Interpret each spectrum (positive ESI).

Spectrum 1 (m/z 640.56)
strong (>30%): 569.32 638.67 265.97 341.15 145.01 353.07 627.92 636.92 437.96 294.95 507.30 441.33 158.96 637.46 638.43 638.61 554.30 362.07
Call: Tentative composition C39H75O6+. What was isolated is the M+1 isotope of that ion. Observed at 11.0 min.

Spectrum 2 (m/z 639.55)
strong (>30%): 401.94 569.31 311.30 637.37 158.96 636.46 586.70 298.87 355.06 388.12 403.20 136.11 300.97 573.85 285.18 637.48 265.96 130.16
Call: Tentative composition C39H75O6+. This scan alone may not settle the call. Observed at 11.0 min.

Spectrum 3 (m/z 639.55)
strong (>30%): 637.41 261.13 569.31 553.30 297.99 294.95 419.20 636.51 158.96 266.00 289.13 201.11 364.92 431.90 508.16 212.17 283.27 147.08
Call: Tentative composition C39H75O6+. This scan alone may not settle the call. Observed at 11.0 min.

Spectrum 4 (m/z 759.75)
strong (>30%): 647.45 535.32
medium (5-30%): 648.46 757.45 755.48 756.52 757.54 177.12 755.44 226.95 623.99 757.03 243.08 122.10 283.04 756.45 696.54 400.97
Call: Tentative composition C46H96N4NaO2+. Another ion of the same compound would help confirm this. Observed at 12.5 min.

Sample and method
Organism or sample type: Cyanobacteria
Acquired on: maXis
Preparation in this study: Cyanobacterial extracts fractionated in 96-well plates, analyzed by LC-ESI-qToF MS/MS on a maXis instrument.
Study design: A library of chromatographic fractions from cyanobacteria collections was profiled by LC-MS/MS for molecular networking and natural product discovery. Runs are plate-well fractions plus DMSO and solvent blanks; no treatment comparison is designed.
Sample metadata: method: LC-ESI-qToF MS/MS, maXis
Project: Cyanobacteria
